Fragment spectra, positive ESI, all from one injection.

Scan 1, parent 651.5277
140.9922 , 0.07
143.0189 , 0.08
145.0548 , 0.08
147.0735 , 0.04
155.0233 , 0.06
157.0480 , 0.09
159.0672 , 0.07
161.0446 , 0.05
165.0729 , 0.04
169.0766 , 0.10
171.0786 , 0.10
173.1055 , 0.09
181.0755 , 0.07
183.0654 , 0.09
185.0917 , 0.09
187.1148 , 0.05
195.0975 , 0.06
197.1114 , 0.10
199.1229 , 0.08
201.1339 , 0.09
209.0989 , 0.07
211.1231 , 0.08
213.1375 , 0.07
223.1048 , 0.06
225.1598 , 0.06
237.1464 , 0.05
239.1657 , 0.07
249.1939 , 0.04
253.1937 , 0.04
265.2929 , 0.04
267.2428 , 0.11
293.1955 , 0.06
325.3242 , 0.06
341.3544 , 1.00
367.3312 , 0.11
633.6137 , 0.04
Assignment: The ion is C43H71O4+. A better scan would help confirm this. Some main peaks are unassigned, so the spectrum may be mixed. Retention 3384 s.

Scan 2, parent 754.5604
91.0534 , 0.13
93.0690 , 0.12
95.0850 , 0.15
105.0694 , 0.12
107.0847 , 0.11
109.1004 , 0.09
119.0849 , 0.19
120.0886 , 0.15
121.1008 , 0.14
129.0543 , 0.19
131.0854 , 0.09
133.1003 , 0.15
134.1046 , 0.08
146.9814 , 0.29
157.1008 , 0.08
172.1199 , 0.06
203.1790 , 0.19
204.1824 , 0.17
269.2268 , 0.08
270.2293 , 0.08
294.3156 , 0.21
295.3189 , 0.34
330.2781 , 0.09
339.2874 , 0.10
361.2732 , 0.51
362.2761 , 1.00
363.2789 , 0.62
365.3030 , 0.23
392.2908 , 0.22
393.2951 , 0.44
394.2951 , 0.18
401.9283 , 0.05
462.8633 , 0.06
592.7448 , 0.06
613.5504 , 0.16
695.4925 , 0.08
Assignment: Small ions: 157.1008 C12H13+, 133.1003 C10H13+, 131.0854 C10H11+, 129.0543 C6H9O3+, 121.1008 C9H13+, 119.0849 C9H11+, 109.1004 C8H13+, 107.0847 C8H11+, 105.0694 C8H9+, 95.0850 C7H11+, 93.0690 C7H9+, 91.0534 C7H7+. Retention 3515 s.

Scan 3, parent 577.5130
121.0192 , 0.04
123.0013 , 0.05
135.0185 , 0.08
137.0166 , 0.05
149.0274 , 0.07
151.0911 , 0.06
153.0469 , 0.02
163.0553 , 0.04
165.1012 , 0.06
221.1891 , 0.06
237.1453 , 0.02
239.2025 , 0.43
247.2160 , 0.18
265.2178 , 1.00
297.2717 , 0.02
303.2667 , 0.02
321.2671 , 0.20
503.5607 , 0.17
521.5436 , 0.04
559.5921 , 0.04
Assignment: Ion formula probably C37H69O4+. A better scan would help confirm this. Retention 3366 s.

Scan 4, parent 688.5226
325.3456 , 0.26 (C22H45O+)
339.3483 , 0.09
350.3091 , 0.30
364.3253 , 1.00
378.3166 , 0.06
670.6522 , 0.17
Assignment: The ion is C38H75NO7P+. Class: Glycerophospholipids. A better scan would help confirm this. Retention 3389 s.

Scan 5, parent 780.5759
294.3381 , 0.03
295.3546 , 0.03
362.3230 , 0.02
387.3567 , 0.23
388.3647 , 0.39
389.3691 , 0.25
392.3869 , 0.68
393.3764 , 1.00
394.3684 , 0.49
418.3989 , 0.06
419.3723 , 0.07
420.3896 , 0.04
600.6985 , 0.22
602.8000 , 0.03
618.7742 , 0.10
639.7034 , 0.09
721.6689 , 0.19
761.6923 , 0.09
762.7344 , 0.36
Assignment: The ion is C45H81NO7P+. What was isolated is the M+2 isotope of that ion. Retention 3512 s.

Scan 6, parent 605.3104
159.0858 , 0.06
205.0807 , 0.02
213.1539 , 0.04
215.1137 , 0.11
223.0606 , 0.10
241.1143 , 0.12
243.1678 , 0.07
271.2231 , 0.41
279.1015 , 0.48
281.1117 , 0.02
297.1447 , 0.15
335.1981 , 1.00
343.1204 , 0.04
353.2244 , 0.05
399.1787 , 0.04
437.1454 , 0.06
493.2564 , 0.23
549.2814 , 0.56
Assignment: The ion is C33H51O6P2+. A better scan would help confirm this. Retention 3482 s.

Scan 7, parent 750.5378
184.0522 , 0.03
294.3530 , 0.02
359.2877 , 0.28
364.3041 , 0.52
387.3444 , 0.21 (C23H47O4+)
390.3475 , 0.05
392.3300 , 1.00 (C28H42N+)
609.6142 , 0.05
732.6404 , 0.21
Assignment: Ion formula probably C43H77NO7P+. Class: Glycerophospholipids. A better scan would help confirm this. Retention 3405 s.

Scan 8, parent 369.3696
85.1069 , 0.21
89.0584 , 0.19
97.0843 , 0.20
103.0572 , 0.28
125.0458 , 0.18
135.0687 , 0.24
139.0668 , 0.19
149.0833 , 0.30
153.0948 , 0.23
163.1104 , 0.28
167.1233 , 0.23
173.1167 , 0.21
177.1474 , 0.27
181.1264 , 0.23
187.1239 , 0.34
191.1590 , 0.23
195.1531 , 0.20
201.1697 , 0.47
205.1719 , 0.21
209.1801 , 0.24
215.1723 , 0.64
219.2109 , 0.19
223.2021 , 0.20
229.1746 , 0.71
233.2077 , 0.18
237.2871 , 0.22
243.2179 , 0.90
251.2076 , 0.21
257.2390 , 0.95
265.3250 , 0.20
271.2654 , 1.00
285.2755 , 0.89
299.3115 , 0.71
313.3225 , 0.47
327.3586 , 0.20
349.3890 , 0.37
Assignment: Ion formula probably C24H49O2+. A better scan would help confirm this. Some main peaks are unassigned, so the spectrum may be mixed. Retention 3488 s.

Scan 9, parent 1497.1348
93.0017 , 0.02
96.1090 , 0.02
124.9995 , 0.07 (C2H6O4P+)
184.0726 , 1.00 (C5H15NO4P+)
185.0764 , 0.20
186.0762 , 0.10
203.9415 , 0.03
323.3546 , 0.03
370.7151 , 0.03
417.3950 , 0.03
635.3920 , 0.03
652.4627 , 0.03
769.5652 , 0.03
1005.8160 , 0.03
1338.7881 , 0.03
Assignment: Ion formula probably C82H164NO17P2+. A better scan would help confirm this. Retention 3456 s.

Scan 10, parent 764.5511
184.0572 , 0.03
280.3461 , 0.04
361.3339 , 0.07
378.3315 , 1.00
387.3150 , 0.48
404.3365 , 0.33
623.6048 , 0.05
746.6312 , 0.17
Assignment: The ion is C44H79NO7P+. A better scan would help confirm this. Retention 3433 s.

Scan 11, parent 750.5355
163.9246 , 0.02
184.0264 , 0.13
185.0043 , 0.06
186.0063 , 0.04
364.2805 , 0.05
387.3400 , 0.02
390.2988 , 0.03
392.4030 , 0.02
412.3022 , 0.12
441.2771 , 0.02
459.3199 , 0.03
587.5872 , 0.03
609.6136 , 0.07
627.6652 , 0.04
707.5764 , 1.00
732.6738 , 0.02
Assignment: The ion is C41H78NNaO7P+. A better scan would help confirm this. Some main peaks are unassigned, so the spectrum may be mixed. Retention 3488 s.

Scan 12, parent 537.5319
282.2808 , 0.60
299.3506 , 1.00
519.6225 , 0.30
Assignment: The ion is C34H69N2O2+. A better scan would help confirm this. Some main peaks are unassigned, so the spectrum may be mixed. Retention 3446 s.

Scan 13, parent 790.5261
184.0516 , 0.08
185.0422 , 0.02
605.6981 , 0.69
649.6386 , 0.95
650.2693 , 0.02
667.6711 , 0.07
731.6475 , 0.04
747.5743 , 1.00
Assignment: Ion formula probably C43H78NNaO8P+. A better scan would help confirm this. Some main peaks are unassigned, so the spectrum may be mixed. Retention 3418 s.

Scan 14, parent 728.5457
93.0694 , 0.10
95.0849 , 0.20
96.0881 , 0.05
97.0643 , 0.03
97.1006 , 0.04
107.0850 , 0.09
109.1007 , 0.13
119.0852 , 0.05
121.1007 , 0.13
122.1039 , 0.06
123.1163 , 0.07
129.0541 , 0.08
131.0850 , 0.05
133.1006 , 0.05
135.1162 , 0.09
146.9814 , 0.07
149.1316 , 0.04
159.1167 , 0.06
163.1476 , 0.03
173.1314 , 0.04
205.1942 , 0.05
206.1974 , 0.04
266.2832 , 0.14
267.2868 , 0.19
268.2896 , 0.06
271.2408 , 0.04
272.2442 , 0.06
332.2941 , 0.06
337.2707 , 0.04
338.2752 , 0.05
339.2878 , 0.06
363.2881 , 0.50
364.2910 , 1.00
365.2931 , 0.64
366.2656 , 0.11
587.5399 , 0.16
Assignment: Small ions: 159.1167 C12H15+, 135.1162 C10H15+, 133.1006 C10H13+, 129.0541 C6H9O3+, 123.1163 C9H15+, 121.1007 C9H13+, 109.1007 C8H13+, 107.0850 C8H11+, 95.0849 C7H11+, 93.0694 C7H9+. Retention 3425 s.

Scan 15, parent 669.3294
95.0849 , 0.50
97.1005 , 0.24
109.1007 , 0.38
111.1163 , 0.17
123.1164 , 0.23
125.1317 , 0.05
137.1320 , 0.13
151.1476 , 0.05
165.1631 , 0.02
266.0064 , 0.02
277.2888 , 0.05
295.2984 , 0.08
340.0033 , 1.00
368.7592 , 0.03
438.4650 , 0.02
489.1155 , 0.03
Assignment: Small ions: 151.1476 C11H19+, 137.1320 C10H17+, 123.1164 C9H15+, 111.1163 C8H15+, 109.1007 C8H13+, 97.1005 C7H13+, 95.0849 C7H11+. Retention 3398 s.

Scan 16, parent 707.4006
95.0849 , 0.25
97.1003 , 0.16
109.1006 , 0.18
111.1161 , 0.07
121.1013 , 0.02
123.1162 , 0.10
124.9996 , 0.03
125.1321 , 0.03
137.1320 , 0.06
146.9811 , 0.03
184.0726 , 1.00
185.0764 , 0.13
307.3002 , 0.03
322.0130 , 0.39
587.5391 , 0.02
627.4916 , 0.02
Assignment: Small ions: 137.1320 C10H17+, 123.1162 C9H15+, 111.1161 C8H15+, 109.1006 C8H13+, 97.1003 C7H13+, 95.0849 C7H11+. Formula candidates: C44H55N2O6+ (score 0.14, explains 79%). Retention 3513 s.

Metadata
Species: Homo sapiens
Acquired on: LTQ Orbitrap Velos
Treatment: MERS-CoV expressing RFP infection
Material: Calu-3 2B4 cells
Method: lipidomics, positive mode
Time: 7 hours
Dataset: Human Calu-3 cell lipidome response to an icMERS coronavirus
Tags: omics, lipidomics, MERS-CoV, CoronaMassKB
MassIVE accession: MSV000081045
